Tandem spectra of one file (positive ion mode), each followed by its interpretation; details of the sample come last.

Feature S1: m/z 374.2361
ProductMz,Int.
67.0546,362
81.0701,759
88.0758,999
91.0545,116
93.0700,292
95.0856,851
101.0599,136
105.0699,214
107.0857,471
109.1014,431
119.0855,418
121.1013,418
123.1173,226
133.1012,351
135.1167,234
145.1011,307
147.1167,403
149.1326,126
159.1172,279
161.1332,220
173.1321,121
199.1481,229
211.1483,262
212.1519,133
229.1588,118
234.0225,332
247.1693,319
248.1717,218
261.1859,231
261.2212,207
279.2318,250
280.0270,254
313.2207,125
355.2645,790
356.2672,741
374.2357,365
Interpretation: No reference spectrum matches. Formula: undetermined. By mass alone: 173.1321 C13H17+, 161.1332 C12H17+, 159.1172 C12H15+, 149.1326 C11H17+, 147.1167 C11H15+, 145.1011 C11H13+, 135.1167 C10H15+, 133.1012 C10H13+, 123.1173 C9H15+, 121.1013 C9H13+, 119.0855 C9H11+, 109.1014 C8H13+, 107.0857 C8H11+, 105.0699 C8H9+, 101.0599 C5H9O2+, 95.0856 C7H11+, 93.0700 C7H9+, 91.0545 C7H7+, 88.0758 C4H10NO+, 81.0701 C6H9+, 67.0546 C5H7+. Eluted at 236 s.

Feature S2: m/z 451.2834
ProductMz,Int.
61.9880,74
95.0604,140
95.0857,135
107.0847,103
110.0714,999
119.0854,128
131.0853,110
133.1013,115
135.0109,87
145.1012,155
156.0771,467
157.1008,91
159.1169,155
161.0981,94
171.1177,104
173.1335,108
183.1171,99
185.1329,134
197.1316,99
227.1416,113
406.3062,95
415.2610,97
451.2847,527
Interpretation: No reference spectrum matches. Formula: undetermined. By mass alone: 171.1177 C13H15+, 159.1169 C12H15+, 157.1008 C12H13+, 156.0771 C6H10N3O2+, 145.1012 C11H13+, 133.1013 C10H13+, 131.0853 C10H11+, 119.0854 C9H11+, 110.0714 C5H8N3+, 95.0857 C7H11+, 95.0604 C5H7N2+. Eluted at 239 s.

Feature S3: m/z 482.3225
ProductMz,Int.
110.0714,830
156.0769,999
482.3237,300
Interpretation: Ion formula probably C25H44N3O6+. A better scan would help confirm this. Eluted at 243 s.
Assigned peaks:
- m/z 482.3237 C25H44N3O6+ precursor
- m/z 156.0769 C6H10N3O2+
- m/z 110.0714 C5H8N3+

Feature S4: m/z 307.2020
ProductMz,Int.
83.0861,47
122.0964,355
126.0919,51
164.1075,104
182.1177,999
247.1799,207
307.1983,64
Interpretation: Ion formula probably C17H27N2O3+. Eluted at 246 s.
Assigned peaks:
- m/z 307.1983 C17H27N2O3+ precursor
- m/z 247.1799 C15H23N2O+ (C2H4O2 lost)
- m/z 182.1177 C10H16NO2+
- m/z 164.1075 C10H14NO+
- m/z 126.0919 C7H12NO+
- m/z 122.0964 C8H12N+
- m/z 83.0861 C6H11+

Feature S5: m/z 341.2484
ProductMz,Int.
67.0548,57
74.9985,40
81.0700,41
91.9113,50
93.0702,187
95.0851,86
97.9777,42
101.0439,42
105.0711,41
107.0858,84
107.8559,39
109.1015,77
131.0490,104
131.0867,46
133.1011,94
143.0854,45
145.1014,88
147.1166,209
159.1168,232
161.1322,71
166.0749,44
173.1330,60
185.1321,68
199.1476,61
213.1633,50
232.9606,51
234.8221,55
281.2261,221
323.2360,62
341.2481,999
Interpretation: Ion formula probably C23H33O2+. Class: Steroids and steroid derivatives. Eluted at 249 s.
Possible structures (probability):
- Nor-3k, 7a-COOH, CC(CC(=O)O)C1CCC2C3C(O)CC4CC(=O)CCC4(C)C3CCC12C as [M+H-2H2O]+ 0.26
- C=CC1=CCC2C3CC=C4CC(OC(C)=O)CCC4(C)C3CCC12C as [M+H]+ 0.15
- CC(CC(=O)O)C1CCC2C3CC(O)C4CC(=O)CCC4(C)C3CCC12C as [M+H-2H2O]+ 0.12
- Pregnenolone acetate, CC(=O)OC1CCC2(C)C(=CCC3C2CCC2(C)C(C(C)=O)CCC32)C1 as [M+H-H2O]+ 0.09
- C=C1CC2(C)CCC3C(CC=C4CC(OC(C)=O)CCC43C)C2C1=C as [M+H]+ 0.03
- other 0.35
Assigned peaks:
- m/z 341.2481 C23H33O2+ precursor
- m/z 323.2360 C23H31O+ (H2O lost)
- m/z 281.2261 C21H29+ (C2H4O2 lost)
- m/z 213.1633 C16H21+
- m/z 199.1476 C15H19+
- m/z 185.1321 C14H17+
- m/z 173.1330 C13H17+
- m/z 161.1322 C12H17+
- m/z 159.1168 C12H15+
- m/z 147.1166 C11H15+
- m/z 145.1014 C11H13+
- m/z 143.0854 C11H11+
- m/z 133.1011 C10H13+
- m/z 131.0490 C9H7O+
- m/z 109.1015 C8H13+
- m/z 107.0858 C8H11+
- m/z 95.0851 C7H11+
- m/z 93.0702 C7H9+
- m/z 81.0700 C6H9+
- m/z 67.0548 C5H7+

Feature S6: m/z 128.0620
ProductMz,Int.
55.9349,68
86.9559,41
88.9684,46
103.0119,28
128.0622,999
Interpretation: Likely inorganic or metal-containing ion. A better scan would help confirm this. Eluted at 253 s.

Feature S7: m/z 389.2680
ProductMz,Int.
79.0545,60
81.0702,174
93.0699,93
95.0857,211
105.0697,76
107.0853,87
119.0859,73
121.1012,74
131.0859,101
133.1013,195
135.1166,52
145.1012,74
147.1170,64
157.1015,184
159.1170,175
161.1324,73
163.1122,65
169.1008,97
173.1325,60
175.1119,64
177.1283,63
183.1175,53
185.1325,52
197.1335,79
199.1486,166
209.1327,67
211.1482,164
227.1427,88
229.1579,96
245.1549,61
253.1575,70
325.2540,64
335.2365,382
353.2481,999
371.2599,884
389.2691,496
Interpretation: Likely CC(CCC(=O)O)C1CCC2C3C(O)C(O)C4CC(O)CCC4(C)C3CC(O)C12C or a close isomer (C24H40O6, [M+H-2H2O]+). Class: Steroids and steroid derivatives. Eluted at 259 s.
Possible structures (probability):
- 3beta,7alpha,12alpha-Trihydroxychol-5-en-24-oic Acid, CC(CCC(=O)O)C1CCC2C3C(O)C=C4CC(O)CCC4(C)C3CC(O)C12C as [M+H-H2O]+ 0.11
- CC(CCC(=O)O)C1CCC2C3C(O)C(O)C4CC(O)CCC4(C)C3CC(O)C12C as [M+H-2H2O]+ 0.05
- CC(CCC(=O)O)C1CCC2C3C(=O)C(O)C4CC(O)CCC4(C)C3CCC12C as [M+H-H2O]+ 0.04
- other 0.80
Assigned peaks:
- m/z 389.2691 C24H37O4+ precursor
- m/z 371.2599 C24H35O3+ (H2O lost)
- m/z 353.2481 C24H33O2+ (2 H2O lost)
- m/z 335.2365 C24H31O+ (3 H2O lost)
- m/z 325.2540 C23H33O+ (CH2O2 + H2O lost)
- m/z 227.1427 C16H19O+
- m/z 211.1482 C16H19+
- m/z 209.1327 C16H17+
- m/z 199.1486 C15H19+
- m/z 197.1335 C15H17+
- m/z 185.1325 C14H17+
- m/z 183.1175 C14H15+
- m/z 177.1283 C12H17O+
- m/z 175.1119 C12H15O+
- m/z 173.1325 C13H17+
- m/z 169.1008 C13H13+
- m/z 163.1122 C11H15O+
- m/z 161.1324 C12H17+
- m/z 159.1170 C12H15+
- m/z 157.1015 C12H13+
- m/z 147.1170 C11H15+
- m/z 145.1012 C11H13+
- m/z 135.1166 C10H15+
- m/z 133.1013 C10H13+
- m/z 131.0859 C10H11+
- m/z 121.1012 C9H13+
- m/z 119.0859 C9H11+
- m/z 107.0853 C8H11+
- m/z 105.0697 C8H9+
- m/z 95.0857 C7H11+
- m/z 93.0699 C7H9+
- m/z 81.0702 C6H9+
- m/z 79.0545 C6H7+

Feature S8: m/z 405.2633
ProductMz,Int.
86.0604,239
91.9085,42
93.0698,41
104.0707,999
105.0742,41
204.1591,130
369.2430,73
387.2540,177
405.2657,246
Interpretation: Ion formula C24H37O5+; adduct and structure open. A better scan would help confirm this. Some main peaks are unassigned, so the spectrum may be mixed. Eluted at 262 s.

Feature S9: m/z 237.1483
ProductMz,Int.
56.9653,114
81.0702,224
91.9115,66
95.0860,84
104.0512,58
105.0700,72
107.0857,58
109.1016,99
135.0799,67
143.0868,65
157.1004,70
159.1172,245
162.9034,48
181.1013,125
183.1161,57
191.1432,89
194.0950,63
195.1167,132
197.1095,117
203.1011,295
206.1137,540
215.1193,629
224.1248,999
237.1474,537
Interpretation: Ion formula C14H21O3+; adduct and structure open. A better scan would help confirm this. Some main peaks are unassigned, so the spectrum may be mixed. Eluted at 269 s.

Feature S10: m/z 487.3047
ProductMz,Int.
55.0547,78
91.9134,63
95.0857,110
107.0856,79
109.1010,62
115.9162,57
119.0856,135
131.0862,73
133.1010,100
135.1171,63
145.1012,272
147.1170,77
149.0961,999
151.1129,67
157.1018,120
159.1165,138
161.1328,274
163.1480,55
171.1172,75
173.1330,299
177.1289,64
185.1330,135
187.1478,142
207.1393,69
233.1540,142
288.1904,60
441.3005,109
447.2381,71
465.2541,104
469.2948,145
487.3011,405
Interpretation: Ion formula C29H43O6+; adduct and structure open. A better scan would help confirm this. Eluted at 273 s.
Assigned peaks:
- m/z 487.3011 C29H43O6+ precursor
- m/z 469.2948 C29H41O5+ (H2O lost)
- m/z 441.3005 C28H41O4+ (CH2O2 lost)
- m/z 233.1540 C15H21O2+
- m/z 187.1478 C14H19+
- m/z 185.1330 C14H17+
- m/z 173.1330 C13H17+
- m/z 171.1172 C13H15+
- m/z 163.1480 C12H19+
- m/z 161.1328 C12H17+
- m/z 159.1165 C12H15+
- m/z 157.1018 C12H13+
- m/z 149.0961 C10H13O+
- m/z 147.1170 C11H15+
- m/z 145.1012 C11H13+
- m/z 135.1171 C10H15+
- m/z 133.1010 C10H13+
- m/z 131.0862 C10H11+
- m/z 119.0856 C9H11+
- m/z 109.1010 C8H13+
- m/z 107.0856 C8H11+
- m/z 95.0857 C7H11+
- m/z 55.0547 C4H7+

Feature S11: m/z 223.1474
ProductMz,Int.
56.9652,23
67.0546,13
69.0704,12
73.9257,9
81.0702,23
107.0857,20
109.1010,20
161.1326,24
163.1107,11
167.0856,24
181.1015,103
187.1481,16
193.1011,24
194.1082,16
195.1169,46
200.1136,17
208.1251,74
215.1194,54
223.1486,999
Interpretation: Ion formula probably C17H19+. A better scan would help confirm this. Eluted at 280 s.
Assigned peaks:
- m/z 223.1486 C17H19+ precursor
- m/z 208.1251 C16H16+•
- m/z 195.1169 C15H15+ (C2H4 lost)
- m/z 193.1011 C15H13+ (C2H6 lost)
- m/z 181.1015 C14H13+ (C3H6 lost)
- m/z 167.0856 C13H11+ (C4H8 lost)
- m/z 109.1010 C8H13+
- m/z 107.0857 C8H11+
- m/z 81.0702 C6H9+
- m/z 69.0704 C5H9+
- m/z 67.0546 C5H7+

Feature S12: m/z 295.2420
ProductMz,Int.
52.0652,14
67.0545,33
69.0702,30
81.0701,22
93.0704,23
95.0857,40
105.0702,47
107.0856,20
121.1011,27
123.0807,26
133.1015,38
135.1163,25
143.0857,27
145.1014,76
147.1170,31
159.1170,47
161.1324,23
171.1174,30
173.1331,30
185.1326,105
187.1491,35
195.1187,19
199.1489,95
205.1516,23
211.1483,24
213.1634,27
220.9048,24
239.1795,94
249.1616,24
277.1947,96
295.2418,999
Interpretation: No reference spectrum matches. Formula: undetermined. Neutral losses: C4H8 to 239.1795. By mass alone: 173.1331 C13H17+, 171.1174 C13H15+, 161.1324 C12H17+, 159.1170 C12H15+, 147.1170 C11H15+, 145.1014 C11H13+, 143.0857 C11H11+, 135.1163 C10H15+, 133.1015 C10H13+, 121.1011 C9H13+, 107.0856 C8H11+, 105.0702 C8H9+, 95.0857 C7H11+, 93.0704 C7H9+, 81.0701 C6H9+, 69.0702 C5H9+, 67.0545 C5H7+. Eluted at 281 s.

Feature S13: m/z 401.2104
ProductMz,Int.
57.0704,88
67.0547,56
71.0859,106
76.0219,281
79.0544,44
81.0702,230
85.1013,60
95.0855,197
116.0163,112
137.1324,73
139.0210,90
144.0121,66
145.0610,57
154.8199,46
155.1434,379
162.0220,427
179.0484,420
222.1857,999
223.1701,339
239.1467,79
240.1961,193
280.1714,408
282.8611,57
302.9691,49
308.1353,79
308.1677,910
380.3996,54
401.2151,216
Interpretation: Ion C19H33N2O5S+, likely [M+H]+ of C19H32N2O5S; structure open. Class: Carboxylic acids and derivatives. Eluted at 285 s.
Assigned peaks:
- m/z 401.2151 C19H33N2O5S+ precursor
- m/z 308.1677 C17H26NO2S+ (C2H7NO3 lost)
- m/z 240.1961 C14H26NO2+
- m/z 239.1467 C14H23OS+
- m/z 223.1701 C14H23O2+
- m/z 222.1857 C14H24NO+
- m/z 162.0220 C5H8NO3S+
- m/z 155.1434 C10H19O+
- m/z 145.0610 C5H9N2O3+
- m/z 144.0121 C5H6NO2S+
- m/z 139.0210 C7H7OS+
- m/z 137.1324 C10H17+
- m/z 116.0163 C4H6NOS+
- m/z 95.0855 C7H11+
- m/z 85.1013 C6H13+
- m/z 81.0702 C6H9+
- m/z 79.0544 C6H7+
- m/z 76.0219 C2H6NS+
- m/z 71.0859 C5H11+
- m/z 67.0547 C5H7+
- m/z 57.0704 C4H9+

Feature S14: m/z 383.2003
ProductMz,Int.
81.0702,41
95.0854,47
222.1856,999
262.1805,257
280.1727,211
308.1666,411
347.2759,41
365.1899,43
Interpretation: Ion formula probably C19H31N2O4S+. This ion alone may not settle the call. Eluted at 285 s.
Assigned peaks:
- m/z 365.1899 C19H29N2O3S+ (H2O lost)
- m/z 280.1727 C16H26NOS+
- m/z 262.1805 C16H24NO2+
- m/z 222.1856 C14H24NO+
- m/z 95.0854 C7H11+
- m/z 81.0702 C6H9+

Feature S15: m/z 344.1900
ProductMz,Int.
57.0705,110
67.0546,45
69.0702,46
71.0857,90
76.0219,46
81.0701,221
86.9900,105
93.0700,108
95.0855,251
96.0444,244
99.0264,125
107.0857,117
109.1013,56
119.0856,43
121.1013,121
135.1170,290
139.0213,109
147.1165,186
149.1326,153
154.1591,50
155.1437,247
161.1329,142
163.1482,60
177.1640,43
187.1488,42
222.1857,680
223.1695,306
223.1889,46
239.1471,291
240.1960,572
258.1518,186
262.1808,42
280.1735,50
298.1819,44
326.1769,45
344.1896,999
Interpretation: Ion C17H30NO4S+, likely [M+H]+ of C17H29NO4S; structure open. Class: Carboxylic acids and derivatives. Eluted at 286 s.
Assigned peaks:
- m/z 344.1896 C17H30NO4S+ precursor
- m/z 280.1735 C16H26NOS+ (CH2O2 + H2O lost)
- m/z 262.1808 C16H24NO2+ (CH6O2S lost)
- m/z 258.1518 C13H24NO2S+ (C4H6O2 lost)
- m/z 240.1960 C14H26NO2+
- m/z 239.1471 C14H23OS+
- m/z 223.1695 C14H23O2+
- m/z 222.1857 C14H24NO+
- m/z 187.1488 C14H19+
- m/z 177.1640 C13H21+
- m/z 163.1482 C12H19+
- m/z 161.1329 C12H17+
- m/z 155.1437 C10H19O+
- m/z 154.1591 C10H20N+
- m/z 149.1326 C11H17+
- m/z 147.1165 C11H15+
- m/z 139.0213 C7H7OS+
- m/z 135.1170 C10H15+
- m/z 121.1013 C9H13+
- m/z 119.0856 C9H11+
- m/z 109.1013 C8H13+
- m/z 107.0857 C8H11+
- m/z 99.0264 C5H7S+
- m/z 96.0444 C5H6NO+
- m/z 95.0855 C7H11+
- m/z 93.0700 C7H9+
- m/z 86.9900 C3H3OS+
- m/z 81.0701 C6H9+
- m/z 76.0219 C2H6NS+
- m/z 71.0857 C5H11+
- m/z 69.0702 C5H9+
- m/z 67.0546 C5H7+
- m/z 57.0705 C4H9+

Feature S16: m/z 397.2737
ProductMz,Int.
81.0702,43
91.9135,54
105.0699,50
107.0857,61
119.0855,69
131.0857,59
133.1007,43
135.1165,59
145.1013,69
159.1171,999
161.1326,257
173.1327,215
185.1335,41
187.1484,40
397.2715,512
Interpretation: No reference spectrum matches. Ranked ion formulas (unconfirmed): C26H37O3+ 0.86. Assuming C26H37O3+: assigned ions: 187.1484 C14H19+, 185.1335 C14H17+, 173.1327 C13H17+, 161.1326 C12H17+, 159.1171 C12H15+, 145.1013 C11H13+, 135.1165 C10H15+, 133.1007 C10H13+, 131.0857 C10H11+, 119.0855 C9H11+, 107.0857 C8H11+, 105.0699 C8H9+, 81.0702 C6H9+. Eluted at 288 s.

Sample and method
Organism or sample type: Mus musculus
Instrument: Q Exactive
This injection: time: day -1; setting: chronic disruption of rhythms; treatment: heat-killed Mycobacterium vaccae immunization (vs vehicle); material: feces; social defeat: SHC; strain: C57BL/6N; method: C18 reverse phase, positive mode, Q Exactive; latitude and longitude as deposited: 40.10 N, 107.25 W
Project: ONR Primary - Stool
Accession: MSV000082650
